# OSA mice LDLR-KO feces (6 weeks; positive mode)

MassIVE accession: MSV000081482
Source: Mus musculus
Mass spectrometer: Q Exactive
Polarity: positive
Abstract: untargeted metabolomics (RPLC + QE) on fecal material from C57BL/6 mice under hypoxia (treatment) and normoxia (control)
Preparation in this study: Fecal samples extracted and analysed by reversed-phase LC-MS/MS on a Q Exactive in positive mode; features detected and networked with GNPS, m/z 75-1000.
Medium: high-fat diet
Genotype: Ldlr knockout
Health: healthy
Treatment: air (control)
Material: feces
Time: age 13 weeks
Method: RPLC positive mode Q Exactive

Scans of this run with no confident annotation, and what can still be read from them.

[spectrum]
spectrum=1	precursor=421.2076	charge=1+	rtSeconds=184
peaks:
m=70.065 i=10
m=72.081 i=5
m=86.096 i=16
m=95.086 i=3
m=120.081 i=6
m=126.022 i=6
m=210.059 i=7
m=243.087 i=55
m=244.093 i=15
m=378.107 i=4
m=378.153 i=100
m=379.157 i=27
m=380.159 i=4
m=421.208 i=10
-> By mass alone: 120.081 C8H10N+, 86.096 C5H12N+, 70.065 C4H8N+. Commonly read as 86.096 (leucine or isoleucine immonium), though other structures fit. No confident formula. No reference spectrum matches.

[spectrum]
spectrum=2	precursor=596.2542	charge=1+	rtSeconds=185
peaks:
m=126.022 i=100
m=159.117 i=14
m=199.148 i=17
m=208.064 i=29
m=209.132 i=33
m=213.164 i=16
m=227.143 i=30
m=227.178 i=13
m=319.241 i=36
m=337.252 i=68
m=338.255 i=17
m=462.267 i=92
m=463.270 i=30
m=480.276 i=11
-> Main product ions: 462.267 C22H40NO9+, 337.252 C24H33O+, 319.241 C24H31+, 126.022 C2H8NO3S+. [M+H]+ of C26H45NO10S2; a weak lead is 3-Sulfocholyltaurine, CC(CCC(=O)NCCS(=O)(=O)O)C1CCC2C3C(O)CC4CC(OS(=O)(=O)O)CCC4(C)C3CC(O)C12C or something close to it. Likely class: Steroids and steroid derivatives.
Candidates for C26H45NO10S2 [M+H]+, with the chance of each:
  3-Sulfocholyltaurine, CC(CCC(=O)NCCS(=O)(=O)O)C1CCC2C3C(O)CC4CC(OS(=O)(=O)O)CCC4(C)C3CC(O)C12C: 0.40
  CC(CCC(=O)NCCS(=O)(=O)O)C1CCC2C3C(OS(=O)(=O)O)CC4CC(O)CCC4(C)C3CC(O)C12C: 0.13
  CC(CCC(=O)NCCS(=O)(=O)O)C1CCC2C3C(OS(=O)(=O)O)C(O)C4CC(O)CCC4(C)C3CCC12C: 0.06
  other: 0.41

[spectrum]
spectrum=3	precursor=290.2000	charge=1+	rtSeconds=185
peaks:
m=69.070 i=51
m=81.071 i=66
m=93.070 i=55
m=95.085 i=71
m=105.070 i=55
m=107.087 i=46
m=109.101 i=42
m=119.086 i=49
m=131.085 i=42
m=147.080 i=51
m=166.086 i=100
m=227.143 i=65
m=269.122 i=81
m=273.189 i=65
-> By mass alone: 109.101 C8H13+, 95.085 C7H11+, 81.071 C6H9+, 69.070 C5H9+. No confident formula. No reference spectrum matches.

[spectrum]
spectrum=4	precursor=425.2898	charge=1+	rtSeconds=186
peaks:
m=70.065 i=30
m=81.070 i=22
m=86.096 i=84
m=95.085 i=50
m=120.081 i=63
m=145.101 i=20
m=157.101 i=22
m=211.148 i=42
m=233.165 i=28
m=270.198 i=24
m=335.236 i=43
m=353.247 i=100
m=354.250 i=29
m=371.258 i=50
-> Losses from the precursor: 3 H2O to 371.258. By mass alone: 157.101 C12H13+, 120.081 C8H10N+, 95.085 C7H11+, 86.096 C5H12N+, 70.065 C4H8N+. Commonly read as 120.081 (phenylalanine immonium), 86.096 (leucine or isoleucine immonium), 70.065 (proline immonium), though other structures fit. No confident formula. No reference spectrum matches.

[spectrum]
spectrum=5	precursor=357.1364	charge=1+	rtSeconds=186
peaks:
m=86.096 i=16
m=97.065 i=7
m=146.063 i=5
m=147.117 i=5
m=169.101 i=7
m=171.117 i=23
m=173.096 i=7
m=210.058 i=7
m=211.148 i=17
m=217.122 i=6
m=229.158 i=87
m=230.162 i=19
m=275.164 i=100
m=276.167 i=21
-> By mass alone: 171.117 C13H15+, 169.101 C13H13+, 86.096 C5H12N+. Commonly read as 86.096 (leucine or isoleucine immonium), though other structures fit. No confident formula. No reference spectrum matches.

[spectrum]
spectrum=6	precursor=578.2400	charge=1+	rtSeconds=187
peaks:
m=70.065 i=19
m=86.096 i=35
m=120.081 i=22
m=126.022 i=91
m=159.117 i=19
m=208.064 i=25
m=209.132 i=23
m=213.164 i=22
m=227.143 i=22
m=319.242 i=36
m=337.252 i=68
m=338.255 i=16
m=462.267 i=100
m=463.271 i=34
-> Fragments: 462.267 C22H40NO9+, 126.022 C2H8NO3S+. [M+H-H2O]+ of C26H45NO10S2; a weak lead is 3-Sulfocholyltaurine, CC(CCC(=O)NCCS(=O)(=O)O)C1CCC2C3C(O)CC4CC(OS(=O)(=O)O)CCC4(C)C3CC(O)C12C or something close to it.
Candidates, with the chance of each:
  3-Sulfocholyltaurine, CC(CCC(=O)NCCS(=O)(=O)O)C1CCC2C3C(O)CC4CC(OS(=O)(=O)O)CCC4(C)C3CC(O)C12C as [M+H-H2O]+: 0.20
  CC(CCC(=O)NCCS(=O)(=O)O)C1CCC2C3C(OS(=O)(=O)O)CC4CC(O)CCC4(C)C3CC(O)C12C as [M+H-H2O]+: 0.07
  CC(CCC(=O)NCCS(=O)(=O)O)C1CCC2C3C(O)C=C4CC(OS(=O)(=O)O)CCC4(C)C3CCC12C as [M+H]+: 0.06
  other: 0.67

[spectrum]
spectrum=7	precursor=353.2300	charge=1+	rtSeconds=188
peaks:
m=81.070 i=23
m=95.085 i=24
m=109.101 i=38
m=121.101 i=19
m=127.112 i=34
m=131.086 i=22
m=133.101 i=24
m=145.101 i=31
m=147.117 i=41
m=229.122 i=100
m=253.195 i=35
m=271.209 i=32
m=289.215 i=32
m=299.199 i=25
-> Losses from the precursor: 3 H2O to 299.199, CH2O2 + H2O to 289.215. By mass alone: 147.117 C11H15+, 145.101 C11H13+, 133.101 C10H13+, 109.101 C8H13+, 95.085 C7H11+. No confident formula. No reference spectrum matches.

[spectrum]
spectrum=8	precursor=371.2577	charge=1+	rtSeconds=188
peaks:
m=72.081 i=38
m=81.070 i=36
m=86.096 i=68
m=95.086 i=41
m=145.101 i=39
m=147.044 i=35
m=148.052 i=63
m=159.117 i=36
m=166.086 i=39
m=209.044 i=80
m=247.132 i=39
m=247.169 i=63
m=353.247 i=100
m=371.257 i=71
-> Losses from the precursor: H2O to 353.247. By mass alone: 159.117 C12H15+, 145.101 C11H13+, 95.086 C7H11+, 86.096 C5H12N+, 72.081 C4H10N+. Commonly read as 86.096 (leucine or isoleucine immonium), though other structures fit. No confident formula. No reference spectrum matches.

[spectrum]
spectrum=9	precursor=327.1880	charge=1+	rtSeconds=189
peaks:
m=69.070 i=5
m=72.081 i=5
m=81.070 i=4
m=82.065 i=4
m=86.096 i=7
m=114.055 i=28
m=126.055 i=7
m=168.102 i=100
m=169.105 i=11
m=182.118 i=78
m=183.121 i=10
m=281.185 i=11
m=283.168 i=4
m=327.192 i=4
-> Fragments: 281.185 C15H25N2O3+, 182.118 C10H16NO2+, 168.102 C9H14NO2+, 126.055 C6H8NO2+, 114.055 C5H8NO2+, 86.096 C5H12N+. C16H27N2O5+; most likely C16H26N2O5 as [M+H]+. No structure assigned.

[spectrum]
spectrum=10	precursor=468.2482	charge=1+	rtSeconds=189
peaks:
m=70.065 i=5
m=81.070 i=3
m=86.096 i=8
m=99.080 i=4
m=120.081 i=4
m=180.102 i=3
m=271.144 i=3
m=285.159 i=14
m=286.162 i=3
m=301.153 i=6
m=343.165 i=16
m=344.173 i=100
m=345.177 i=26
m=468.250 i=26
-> Best ion formula, uncertain: C21H34N5O7+. The call may need more than this one scan.
Candidates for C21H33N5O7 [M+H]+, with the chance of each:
  CC(C)CC(NC(=O)C1CCCN1C(=O)C(CCC(N)=O)NC(=O)C1CCC(=O)N1)C(=O)O: 0.13
  CCC(C)C(NC(=O)C1CCCN1C(=O)C(CCC(N)=O)NC(=O)C1CCC(=O)N1)C(=O)O (in silico): 0.04
  other: 0.83

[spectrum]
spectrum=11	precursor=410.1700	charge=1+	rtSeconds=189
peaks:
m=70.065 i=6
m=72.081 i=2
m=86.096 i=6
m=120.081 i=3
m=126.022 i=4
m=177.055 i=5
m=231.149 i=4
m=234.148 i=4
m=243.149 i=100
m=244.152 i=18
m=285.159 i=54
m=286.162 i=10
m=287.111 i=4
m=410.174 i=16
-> By mass alone: 86.096 C5H12N+, 70.065 C4H8N+. No confident formula. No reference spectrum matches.

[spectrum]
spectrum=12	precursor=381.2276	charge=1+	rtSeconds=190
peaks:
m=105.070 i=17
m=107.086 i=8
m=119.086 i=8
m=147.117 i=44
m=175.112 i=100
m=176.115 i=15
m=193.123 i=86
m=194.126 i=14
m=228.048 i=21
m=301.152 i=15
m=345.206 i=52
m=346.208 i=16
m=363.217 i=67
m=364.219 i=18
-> Losses from the precursor: H2O to 363.217, 2 H2O to 345.206. Main product ions: 363.217 C21H31O5+, 345.206 C21H29O4+, 193.123 C12H17O2+, 175.112 C12H15O+, 147.117 C11H15+, 105.070 C8H9+. C21H33O6+; most likely C21H32O6 as [M+H]+. No structure assigned.

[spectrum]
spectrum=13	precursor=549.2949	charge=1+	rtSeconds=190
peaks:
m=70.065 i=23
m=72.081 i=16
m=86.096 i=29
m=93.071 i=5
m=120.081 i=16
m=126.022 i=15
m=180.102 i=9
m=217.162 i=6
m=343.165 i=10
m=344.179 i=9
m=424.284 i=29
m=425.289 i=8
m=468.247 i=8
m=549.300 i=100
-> By mass alone: 120.081 C8H10N+, 86.096 C5H12N+, 72.081 C4H10N+, 70.065 C4H8N+. Commonly read as 120.081 (phenylalanine immonium), 86.096 (leucine or isoleucine immonium), 70.065 (proline immonium), though other structures fit. No confident formula. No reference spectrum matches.

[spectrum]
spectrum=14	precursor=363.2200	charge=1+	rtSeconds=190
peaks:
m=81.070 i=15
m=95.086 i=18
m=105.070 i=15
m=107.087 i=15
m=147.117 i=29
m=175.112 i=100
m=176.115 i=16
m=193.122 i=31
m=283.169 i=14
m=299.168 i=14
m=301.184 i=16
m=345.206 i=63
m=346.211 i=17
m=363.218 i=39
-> By mass alone: 147.117 C11H15+, 107.087 C8H11+, 105.070 C8H9+, 95.086 C7H11+, 81.070 C6H9+. No confident formula. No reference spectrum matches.

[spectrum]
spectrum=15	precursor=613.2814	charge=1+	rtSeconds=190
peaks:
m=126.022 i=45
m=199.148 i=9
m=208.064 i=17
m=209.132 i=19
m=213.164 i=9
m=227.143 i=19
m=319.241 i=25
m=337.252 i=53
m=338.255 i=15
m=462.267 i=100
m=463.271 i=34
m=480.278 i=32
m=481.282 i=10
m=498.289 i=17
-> Main product ions: 498.289 C23H48NO6S2+, 462.267 C22H40NO9+, 227.143 C16H19O+, 208.064 C7H14NO4S+, 199.148 C15H19+, 126.022 C2H8NO3S+. [M+NH4]+ of C26H45NO10S2; a weak lead is 3-Sulfocholyltaurine, CC(CCC(=O)NCCS(=O)(=O)O)C1CCC2C3C(O)CC4CC(OS(=O)(=O)O)CCC4(C)C3CC(O)C12C or something close to it. Likely class: Steroids and steroid derivatives.
Candidates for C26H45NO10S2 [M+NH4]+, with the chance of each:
  3-Sulfocholyltaurine, CC(CCC(=O)NCCS(=O)(=O)O)C1CCC2C3C(O)CC4CC(OS(=O)(=O)O)CCC4(C)C3CC(O)C12C: 0.28
  CC(CCC(=O)NCCS(=O)(=O)O)C1CCC2C3C(OS(=O)(=O)O)CC4CC(O)CCC4(C)C3CC(O)C12C: 0.14
  CC(CCC(=O)NCCS(=O)(=O)O)C1CCC2C3C(O)CC4CC(O)CCC4(C)C3CC(OS(=O)(=O)O)C12C (in silico): 0.03
  other: 0.55

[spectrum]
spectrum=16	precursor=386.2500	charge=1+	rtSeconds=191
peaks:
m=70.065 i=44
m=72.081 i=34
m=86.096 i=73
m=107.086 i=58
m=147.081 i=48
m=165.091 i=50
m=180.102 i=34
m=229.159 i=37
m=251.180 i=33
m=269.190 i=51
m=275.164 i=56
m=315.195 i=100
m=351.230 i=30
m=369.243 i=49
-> Fragments: 315.195 C20H27O3+, 275.164 C17H23O3+, 107.086 C8H11+. Best ion formula, uncertain: C20H36NO6+.

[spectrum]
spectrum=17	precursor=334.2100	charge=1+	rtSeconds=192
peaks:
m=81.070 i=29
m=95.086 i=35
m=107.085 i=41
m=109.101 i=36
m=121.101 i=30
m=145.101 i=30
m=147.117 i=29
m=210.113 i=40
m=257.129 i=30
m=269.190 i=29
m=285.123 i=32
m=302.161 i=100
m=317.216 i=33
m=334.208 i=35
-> By mass alone: 147.117 C11H15+, 121.101 C9H13+, 109.101 C8H13+, 107.085 C8H11+, 95.086 C7H11+. Candidate ion formulas, none certain: C18H28N3O3+ (81% of fragment height). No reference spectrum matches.

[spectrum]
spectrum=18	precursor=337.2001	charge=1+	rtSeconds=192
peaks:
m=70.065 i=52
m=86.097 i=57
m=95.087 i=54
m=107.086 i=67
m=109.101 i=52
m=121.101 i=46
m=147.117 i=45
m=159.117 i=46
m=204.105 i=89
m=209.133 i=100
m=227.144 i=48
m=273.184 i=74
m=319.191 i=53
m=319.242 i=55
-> Losses from the precursor: H2O to 319.191, CH2O2 + H2O to 273.184. By mass alone: 109.101 C8H13+, 107.086 C8H11+, 95.087 C7H11+, 86.097 C5H12N+, 70.065 C4H8N+. Commonly read as 86.097 (leucine or isoleucine immonium), 70.065 (proline immonium), though other structures fit. No confident formula. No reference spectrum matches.

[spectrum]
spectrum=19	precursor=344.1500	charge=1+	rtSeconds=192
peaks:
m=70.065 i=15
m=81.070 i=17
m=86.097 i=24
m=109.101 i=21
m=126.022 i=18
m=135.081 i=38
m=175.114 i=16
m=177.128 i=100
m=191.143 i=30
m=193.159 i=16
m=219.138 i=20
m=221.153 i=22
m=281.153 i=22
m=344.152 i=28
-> Best ion formula, uncertain: C16H26NO5S+. This scan alone may not settle the call.

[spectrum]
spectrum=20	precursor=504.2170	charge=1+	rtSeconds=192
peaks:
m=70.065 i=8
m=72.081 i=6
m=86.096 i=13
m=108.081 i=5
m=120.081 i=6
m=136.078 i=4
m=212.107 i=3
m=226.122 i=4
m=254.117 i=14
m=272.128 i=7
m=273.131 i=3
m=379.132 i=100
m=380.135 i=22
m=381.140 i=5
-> By mass alone: 120.081 C8H10N+, 86.096 C5H12N+, 72.081 C4H10N+, 70.065 C4H8N+. No confident formula. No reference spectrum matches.

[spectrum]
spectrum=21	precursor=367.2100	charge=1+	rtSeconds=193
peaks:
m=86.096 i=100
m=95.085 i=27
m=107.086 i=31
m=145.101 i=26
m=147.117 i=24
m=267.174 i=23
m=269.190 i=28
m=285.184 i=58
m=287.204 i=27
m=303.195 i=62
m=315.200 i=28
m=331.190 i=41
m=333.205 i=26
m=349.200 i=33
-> Losses from the precursor: H2O to 349.200, 2 H2O to 331.190, CH2O2 + H2O to 303.195. By mass alone: 147.117 C11H15+, 145.101 C11H13+, 107.086 C8H11+, 95.085 C7H11+, 86.096 C5H12N+. Commonly read as 86.096 (leucine or isoleucine immonium), though other structures fit. No confident formula. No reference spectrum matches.

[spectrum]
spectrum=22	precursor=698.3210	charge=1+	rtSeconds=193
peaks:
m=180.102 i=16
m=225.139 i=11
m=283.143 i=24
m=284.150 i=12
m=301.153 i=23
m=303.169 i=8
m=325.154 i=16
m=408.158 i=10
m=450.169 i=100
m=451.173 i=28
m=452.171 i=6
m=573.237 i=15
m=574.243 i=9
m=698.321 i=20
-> Fragment formulas: 574.243 C33H36NO8+, 573.237 C28H37N4O7S+, 450.169 C21H28N3O6S+, 303.169 C17H23N2O3+, 180.102 C10H14NO2+. C35H48N5O8S+; most likely C35H47N5O8S as [M+H]+. No structure assigned.

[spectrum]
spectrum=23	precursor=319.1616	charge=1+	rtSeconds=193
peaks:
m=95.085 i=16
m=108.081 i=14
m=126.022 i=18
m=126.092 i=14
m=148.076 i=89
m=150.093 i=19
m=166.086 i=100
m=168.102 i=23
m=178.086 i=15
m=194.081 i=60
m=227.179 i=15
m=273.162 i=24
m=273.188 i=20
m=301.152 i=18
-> Losses from the precursor: H2O to 301.152. Best ion formula, uncertain: C12H23N4O6+. The call may need more than this one scan.
Candidates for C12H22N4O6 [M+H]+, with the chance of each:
  Imidazolone A, NC(CCCN=C1NC(=O)C(CC(O)C(O)CO)N1)C(=O)O: 0.17
  NC1=NC(CC(O)C(O)CO)C(=O)N1CCCC(N)C(=O)O: 0.05
  N=C1NC(=O)C(CC(O)C(O)CO)N1CCCC(N)C(=O)O: 0.04
  other: 0.74

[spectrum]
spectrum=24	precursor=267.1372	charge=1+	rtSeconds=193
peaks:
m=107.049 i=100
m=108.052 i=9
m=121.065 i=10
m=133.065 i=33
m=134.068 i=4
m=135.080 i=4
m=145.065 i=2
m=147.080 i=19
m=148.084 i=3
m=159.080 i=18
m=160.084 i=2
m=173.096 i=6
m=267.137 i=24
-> Main product ions: 173.096 C12H13O+, 159.080 C11H11O+, 147.080 C10H11O+, 133.065 C9H9O+, 121.065 C8H9O+, 107.049 C7H7O+. C18H19O2+; most likely C18H18O2 as [M+H]+. No structure assigned.
Candidates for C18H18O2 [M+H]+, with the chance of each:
  4b,5,6,10b,11,12-hexahydrochrysene-2,8-diol, Oc1ccc2c(c1)CCC1c3ccc(O)cc3CCC21: 0.08
  Oc1ccc2c(c1)CCC1(C2)Cc2ccc(O)cc2C1: 0.05
  Oc1ccc2c(c1)CC1(CC2)Cc2ccc(O)cc2C1: 0.04
  other: 0.83

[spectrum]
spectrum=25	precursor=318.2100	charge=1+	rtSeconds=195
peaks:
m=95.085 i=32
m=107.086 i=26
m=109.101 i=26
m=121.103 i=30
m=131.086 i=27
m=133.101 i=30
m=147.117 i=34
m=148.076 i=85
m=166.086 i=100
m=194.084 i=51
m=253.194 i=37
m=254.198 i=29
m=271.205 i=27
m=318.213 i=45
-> By mass alone: 109.101 C8H13+, 107.086 C8H11+, 95.085 C7H11+. Candidate ion formulas, none certain: C16H32NO3S+ (68% of fragment height). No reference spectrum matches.

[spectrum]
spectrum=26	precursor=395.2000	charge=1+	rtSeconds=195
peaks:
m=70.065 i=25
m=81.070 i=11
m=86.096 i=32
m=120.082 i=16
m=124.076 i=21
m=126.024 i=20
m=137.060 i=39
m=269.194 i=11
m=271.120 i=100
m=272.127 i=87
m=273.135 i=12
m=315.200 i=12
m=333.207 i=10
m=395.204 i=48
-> Peaks explained: 272.127 C16H18NO3+, 137.060 C8H9O2+. Best ion formula, uncertain: C23H27N2O4+.

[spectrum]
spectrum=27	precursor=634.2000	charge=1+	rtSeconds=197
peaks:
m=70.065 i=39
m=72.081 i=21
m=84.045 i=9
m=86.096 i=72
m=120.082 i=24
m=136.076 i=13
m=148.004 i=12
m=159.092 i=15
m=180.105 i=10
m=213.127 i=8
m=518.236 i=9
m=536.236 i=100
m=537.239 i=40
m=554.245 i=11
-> Losses from the precursor: SO3 to 554.245. By mass alone: 86.096 C5H12N+, 84.045 C4H6NO+, 72.081 C4H10N+, 70.065 C4H8N+. Commonly read as 86.096 (leucine or isoleucine immonium), 70.065 (proline immonium), though other structures fit. No confident formula. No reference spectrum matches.

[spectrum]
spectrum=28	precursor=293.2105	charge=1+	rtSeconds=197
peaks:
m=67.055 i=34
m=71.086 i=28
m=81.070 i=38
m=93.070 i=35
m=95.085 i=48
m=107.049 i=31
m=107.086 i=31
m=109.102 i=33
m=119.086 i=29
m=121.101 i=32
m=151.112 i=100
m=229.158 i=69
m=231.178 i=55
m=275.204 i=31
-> By mass alone: 121.101 C9H13+, 95.085 C7H11+, 93.070 C7H9+, 81.070 C6H9+, 67.055 C5H7+. No confident formula. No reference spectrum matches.

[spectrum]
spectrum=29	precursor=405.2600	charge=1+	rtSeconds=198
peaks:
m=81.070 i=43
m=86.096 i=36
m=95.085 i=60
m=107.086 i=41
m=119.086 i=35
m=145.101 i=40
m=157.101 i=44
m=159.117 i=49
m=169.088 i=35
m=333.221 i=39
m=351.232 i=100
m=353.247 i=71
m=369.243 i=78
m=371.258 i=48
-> By mass alone: 159.117 C12H15+, 157.101 C12H13+, 107.086 C8H11+, 95.085 C7H11+, 81.070 C6H9+. No confident formula. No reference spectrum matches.
